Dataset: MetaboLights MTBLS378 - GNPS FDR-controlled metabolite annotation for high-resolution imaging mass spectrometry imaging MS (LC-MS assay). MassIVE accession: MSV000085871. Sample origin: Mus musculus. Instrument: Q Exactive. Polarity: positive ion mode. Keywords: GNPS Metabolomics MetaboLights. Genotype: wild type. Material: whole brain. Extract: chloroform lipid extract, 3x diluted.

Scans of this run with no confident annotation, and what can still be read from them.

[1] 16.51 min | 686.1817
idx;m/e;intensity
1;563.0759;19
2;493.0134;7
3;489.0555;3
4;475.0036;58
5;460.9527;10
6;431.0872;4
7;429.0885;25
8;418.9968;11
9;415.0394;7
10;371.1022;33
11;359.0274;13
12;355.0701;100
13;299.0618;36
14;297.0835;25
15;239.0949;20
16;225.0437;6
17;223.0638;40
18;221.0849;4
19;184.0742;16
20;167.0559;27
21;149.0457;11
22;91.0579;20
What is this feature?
Likely siloxane background ion. Estimated probability 0.95.

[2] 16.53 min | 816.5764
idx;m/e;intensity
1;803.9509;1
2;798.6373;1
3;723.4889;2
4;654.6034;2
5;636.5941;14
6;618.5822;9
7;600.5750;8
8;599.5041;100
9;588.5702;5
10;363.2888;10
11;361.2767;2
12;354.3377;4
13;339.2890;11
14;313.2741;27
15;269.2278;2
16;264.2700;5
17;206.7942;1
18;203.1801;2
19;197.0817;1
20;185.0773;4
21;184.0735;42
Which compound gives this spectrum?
Ion formula probably C44H83NO10P+. This spectrum alone may not be enough to confirm it. Estimated probability 0.77.

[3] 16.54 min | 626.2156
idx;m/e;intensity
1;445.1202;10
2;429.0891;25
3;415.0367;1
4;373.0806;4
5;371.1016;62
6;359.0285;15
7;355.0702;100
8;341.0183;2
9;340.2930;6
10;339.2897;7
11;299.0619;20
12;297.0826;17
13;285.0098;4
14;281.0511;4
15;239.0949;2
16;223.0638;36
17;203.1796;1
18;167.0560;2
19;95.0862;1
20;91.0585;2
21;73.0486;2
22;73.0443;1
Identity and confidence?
Likely siloxane background ion. Estimated probability 0.95.

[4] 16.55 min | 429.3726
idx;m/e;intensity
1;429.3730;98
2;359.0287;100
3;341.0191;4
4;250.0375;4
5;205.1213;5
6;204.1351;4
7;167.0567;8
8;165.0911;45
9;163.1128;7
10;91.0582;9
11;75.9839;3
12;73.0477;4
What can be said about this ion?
Composition C29H49O2+; not identified further. This scan alone may not settle the call.

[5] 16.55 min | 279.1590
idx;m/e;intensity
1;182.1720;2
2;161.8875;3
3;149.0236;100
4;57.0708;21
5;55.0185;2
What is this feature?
Peaks explained: 149.0236 C8H5O3+, 57.0708 C4H9+. [M+H]+ of C16H22O4; a weak lead is Diisobutyl phthalate, CC(C)COC(=O)c1ccccc1C(=O)OCC(C)C or something close to it. Likely class: Benzene and substituted derivatives. Estimated probability 0.52.
Possible structures for C16H22O4 [M+H]+ (probability): Dibutyl phthalate, CCCCOC(=O)c1ccccc1C(=O)OCCCC (0.30); Diisobutyl phthalate, CC(C)COC(=O)c1ccccc1C(=O)OCC(C)C (0.13); MEHP, CCCCC(CC)COC(=O)c1ccccc1C(=O)O (0.06); Octyl hydrogen phthalate, CCCCCCCCOC(=O)c1ccccc1C(=O)O (0.03); none of these (0.48)

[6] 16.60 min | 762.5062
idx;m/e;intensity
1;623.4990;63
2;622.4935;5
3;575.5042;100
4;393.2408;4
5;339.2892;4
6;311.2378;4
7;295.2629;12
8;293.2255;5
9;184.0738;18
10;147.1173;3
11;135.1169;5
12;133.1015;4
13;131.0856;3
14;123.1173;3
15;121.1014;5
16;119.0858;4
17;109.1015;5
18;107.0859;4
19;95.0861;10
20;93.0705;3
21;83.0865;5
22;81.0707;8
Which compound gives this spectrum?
Assigned ions: 575.5042 C37H67O4+, 295.2629 C19H35O2+, 95.0861 C7H11+. Ion C43H73NO8P+, likely [M+H]+ of C43H72NO8P; structure open. Estimated probability 0.75.

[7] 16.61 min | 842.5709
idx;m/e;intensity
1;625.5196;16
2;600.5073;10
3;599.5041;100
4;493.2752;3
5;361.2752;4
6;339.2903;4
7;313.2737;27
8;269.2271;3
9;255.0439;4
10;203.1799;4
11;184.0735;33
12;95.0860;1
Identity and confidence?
Peaks explained: 599.5041 C39H67O4+, 339.2903 C21H39O3+, 313.2737 C19H37O3+. Tentatively the lipid PE 44:9 (C49H80NO8P, [M+H]+). Estimated probability 0.54.

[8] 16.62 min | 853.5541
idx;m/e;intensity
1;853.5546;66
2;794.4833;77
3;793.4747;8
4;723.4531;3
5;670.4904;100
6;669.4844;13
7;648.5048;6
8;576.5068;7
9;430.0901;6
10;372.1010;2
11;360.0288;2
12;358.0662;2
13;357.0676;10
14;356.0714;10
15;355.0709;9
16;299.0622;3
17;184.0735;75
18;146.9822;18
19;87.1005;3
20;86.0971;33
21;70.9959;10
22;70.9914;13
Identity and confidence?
Neutral losses: C3H9N to 794.4833. Fragments with one fitting formula: 86.0971 C5H12N+.

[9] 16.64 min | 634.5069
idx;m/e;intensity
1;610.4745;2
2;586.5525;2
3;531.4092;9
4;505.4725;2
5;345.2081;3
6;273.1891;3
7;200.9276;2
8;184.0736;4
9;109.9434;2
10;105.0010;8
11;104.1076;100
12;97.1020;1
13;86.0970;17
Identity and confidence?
Ranked ion formulas (unconfirmed): C35H72NO6S+ (score 0.69, explains 77%). Assuming C35H72NO6S+: assigned ions: 531.4092 C30H59O5S+, 105.0010 C3H5O2S+.

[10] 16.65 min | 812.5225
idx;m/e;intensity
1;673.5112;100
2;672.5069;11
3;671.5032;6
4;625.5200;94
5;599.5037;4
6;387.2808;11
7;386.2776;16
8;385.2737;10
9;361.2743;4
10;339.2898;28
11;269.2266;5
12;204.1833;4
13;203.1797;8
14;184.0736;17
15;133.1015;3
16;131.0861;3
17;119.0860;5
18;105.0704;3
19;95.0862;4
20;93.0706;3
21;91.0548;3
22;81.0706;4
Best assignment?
Fragment formulas: 625.5200 C41H69O4+, 339.2898 C21H39O3+. Ion formula probably C47H75NO8P+. Estimated probability 0.76.

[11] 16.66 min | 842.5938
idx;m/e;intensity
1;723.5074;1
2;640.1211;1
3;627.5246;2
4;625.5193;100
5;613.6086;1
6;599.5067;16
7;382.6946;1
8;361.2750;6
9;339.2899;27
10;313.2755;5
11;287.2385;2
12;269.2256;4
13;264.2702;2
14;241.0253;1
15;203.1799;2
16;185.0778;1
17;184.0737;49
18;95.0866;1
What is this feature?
Tentatively the lipid PC 38:4;O2 (C46H84NO10P, [M+H]+). This scan alone may not settle the call. Estimated probability 0.66.

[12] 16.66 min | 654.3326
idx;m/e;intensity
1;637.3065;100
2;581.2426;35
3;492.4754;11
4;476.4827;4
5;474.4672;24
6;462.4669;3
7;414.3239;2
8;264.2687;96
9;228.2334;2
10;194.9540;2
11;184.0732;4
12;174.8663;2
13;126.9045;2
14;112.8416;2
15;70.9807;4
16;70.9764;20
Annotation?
Neutral losses: NH3 to 637.3065. Ion formula probably C33H54NO8P2+. This scan alone may not settle the call. Estimated probability 0.76.

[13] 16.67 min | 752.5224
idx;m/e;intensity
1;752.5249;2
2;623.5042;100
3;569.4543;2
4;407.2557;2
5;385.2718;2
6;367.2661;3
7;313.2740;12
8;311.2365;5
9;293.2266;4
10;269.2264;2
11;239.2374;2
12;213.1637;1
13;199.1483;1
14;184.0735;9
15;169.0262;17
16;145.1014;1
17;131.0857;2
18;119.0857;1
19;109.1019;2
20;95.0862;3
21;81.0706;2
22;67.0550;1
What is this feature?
Ion formula probably C42H75NO8P+. Likely class: Glycerophospholipids. This scan alone may not settle the call. Estimated probability 0.85.

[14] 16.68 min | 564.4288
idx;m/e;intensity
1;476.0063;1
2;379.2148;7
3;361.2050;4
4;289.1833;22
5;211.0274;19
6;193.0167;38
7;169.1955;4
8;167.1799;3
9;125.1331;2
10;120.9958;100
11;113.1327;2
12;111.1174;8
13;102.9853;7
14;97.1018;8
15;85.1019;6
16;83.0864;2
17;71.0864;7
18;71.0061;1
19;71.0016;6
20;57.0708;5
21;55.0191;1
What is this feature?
Peaks explained: 289.1833 C15H29O3S+, 211.0274 C6H11O6S+, 193.0167 C6H9O5S+, 120.9958 C3H5O3S+. [M+NH4]+ of C30H58O6S; a weak lead is Propanoic acid, 3,3'-sulfonylbis-, didodecyl ester, CCCCCCCCCCCCOC(=O)CCS(=O)(=O)CCC(=O)OCCCCCCCCCCCC or something close to it. Likely class: Carboxylic acids and derivatives. Estimated probability 0.51.
Possible structures for C30H58O6S [M+NH4]+ (probability): Propanoic acid, 3,3'-sulfonylbis-, didodecyl ester, CCCCCCCCCCCCOC(=O)CCS(=O)(=O)CCC(=O)OCCCCCCCCCCCC (0.51); CC(C)CCCCCCCCCOC(=O)CCS(=O)(=O)CCC(=O)OCCCCCCCCCC(C)C (in silico) (0.04); none of these (0.45)

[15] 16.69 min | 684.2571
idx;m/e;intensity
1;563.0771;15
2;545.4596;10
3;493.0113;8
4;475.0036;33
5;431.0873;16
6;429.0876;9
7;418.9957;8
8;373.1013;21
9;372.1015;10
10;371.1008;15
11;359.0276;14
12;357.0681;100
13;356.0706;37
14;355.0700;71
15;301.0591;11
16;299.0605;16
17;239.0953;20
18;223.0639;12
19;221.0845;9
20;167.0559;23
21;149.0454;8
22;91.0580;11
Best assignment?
Likely siloxane background ion. This scan alone may not settle the call. Estimated probability 0.93.

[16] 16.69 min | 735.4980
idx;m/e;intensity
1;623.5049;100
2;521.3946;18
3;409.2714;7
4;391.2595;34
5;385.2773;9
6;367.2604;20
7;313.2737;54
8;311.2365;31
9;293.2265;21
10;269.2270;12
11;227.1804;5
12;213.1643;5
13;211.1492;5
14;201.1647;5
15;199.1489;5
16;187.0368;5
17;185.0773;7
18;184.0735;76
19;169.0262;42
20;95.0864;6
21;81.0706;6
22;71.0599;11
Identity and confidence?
Fragments with one fitting formula: 81.0706 C6H9+, 71.0599 C3H7N2+.

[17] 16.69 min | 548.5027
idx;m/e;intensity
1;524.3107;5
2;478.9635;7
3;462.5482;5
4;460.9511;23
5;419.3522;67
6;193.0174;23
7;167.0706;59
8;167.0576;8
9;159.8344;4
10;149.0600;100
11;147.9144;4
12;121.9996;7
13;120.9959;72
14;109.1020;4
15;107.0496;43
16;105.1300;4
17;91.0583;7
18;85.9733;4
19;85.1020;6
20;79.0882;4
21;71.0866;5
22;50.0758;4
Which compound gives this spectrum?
[M+NH4]+ of C35H62O3; a weak lead is Irganox 1076, CCCCCCCCCCCCCCCCCCOC(=O)CCc1cc(C(C)(C)C)c(O)c(C(C)(C)C)c1 or something close to it. Likely class: Fatty Acyls. This scan alone may not settle the call. Estimated probability 0.62.
Possible structures for C35H62O3 [M+NH4]+ (probability): Irganox 1076, CCCCCCCCCCCCCCCCCCOC(=O)CCc1cc(C(C)(C)C)c(O)c(C(C)(C)C)c1 (0.62); octadecyl 3-(2,3-ditert-butyl-4-hydroxyphenyl)propanoate, CCCCCCCCCCCCCCCCCCOC(=O)CCc1ccc(O)c(C(C)(C)C)c1C(C)(C)C (0.04); none of these (0.34)

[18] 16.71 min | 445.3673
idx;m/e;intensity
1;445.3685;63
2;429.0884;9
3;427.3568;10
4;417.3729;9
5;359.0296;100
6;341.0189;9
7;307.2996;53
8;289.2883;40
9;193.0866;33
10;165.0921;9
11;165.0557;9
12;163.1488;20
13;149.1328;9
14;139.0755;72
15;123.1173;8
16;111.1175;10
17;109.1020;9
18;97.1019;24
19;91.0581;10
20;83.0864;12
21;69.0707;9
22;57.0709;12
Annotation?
Main product ions: 307.2996 C21H39O+, 139.0755 C8H11O2+. Ion C29H49O3+, likely [M+H]+ of C29H48O3; structure open. Estimated probability 0.74.
Possible structures for C29H48O3 [M+H]+ (probability): CCCCCCCCCCCCCCCCCCC=CC(=O)c1ccc(OC)c(OC)c1 (in silico) (0.10); CC(=CC(=O)c1c(C)c(O)c(C)c(C)c1O)CCCC(C)CCCC(C)CCCC(C)C (0.07); none of these (0.83)

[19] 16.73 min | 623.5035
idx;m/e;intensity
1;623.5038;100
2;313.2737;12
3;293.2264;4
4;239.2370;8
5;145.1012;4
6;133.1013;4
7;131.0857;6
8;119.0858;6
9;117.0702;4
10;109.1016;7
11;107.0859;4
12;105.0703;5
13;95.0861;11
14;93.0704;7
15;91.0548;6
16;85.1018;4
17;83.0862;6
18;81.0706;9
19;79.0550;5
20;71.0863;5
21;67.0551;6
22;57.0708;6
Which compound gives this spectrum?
Fragments: 313.2737 C19H37O3+, 95.0861 C7H11+, 81.0706 C6H9+. Ion formula probably C41H67O4+. Estimated probability 0.69.

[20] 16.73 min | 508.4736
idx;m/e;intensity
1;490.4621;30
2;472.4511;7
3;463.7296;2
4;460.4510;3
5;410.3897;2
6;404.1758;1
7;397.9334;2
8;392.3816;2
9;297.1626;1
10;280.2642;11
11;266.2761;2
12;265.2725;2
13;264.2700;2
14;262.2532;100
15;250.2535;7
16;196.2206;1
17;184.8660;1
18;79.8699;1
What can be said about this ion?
Neutral losses: H2O to 490.4621. Main product ions: 490.4621 C32H60NO2+, 472.4511 C32H58NO+, 280.2642 C18H34NO+, 262.2532 C18H32N+, 250.2535 C17H32N+. Tentatively the lipid Cer 32:2;O2 (C32H61NO3, [M+H]+). Estimated probability 0.66.

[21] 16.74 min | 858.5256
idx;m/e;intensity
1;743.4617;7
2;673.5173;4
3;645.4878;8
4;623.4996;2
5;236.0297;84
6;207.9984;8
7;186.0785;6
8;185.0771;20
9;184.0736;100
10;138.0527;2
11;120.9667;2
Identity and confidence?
Ion formula probably C46H78NNaO10P+. Likely class: Glycerophospholipids. This ion alone may not settle the call. Estimated probability 0.73.

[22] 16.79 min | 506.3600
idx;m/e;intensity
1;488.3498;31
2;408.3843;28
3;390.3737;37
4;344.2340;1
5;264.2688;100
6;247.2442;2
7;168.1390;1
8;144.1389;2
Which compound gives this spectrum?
Neutral losses: H2O to 488.3498, H3PO4 to 408.3843. Fragment formulas: 488.3498 C26H51NO5P+, 408.3843 C26H50NO2+, 264.2688 C18H34N+. Likely the lipid CerP 26:1;O2 (C26H52NO6P, [M+H]+). Estimated probability 0.80.
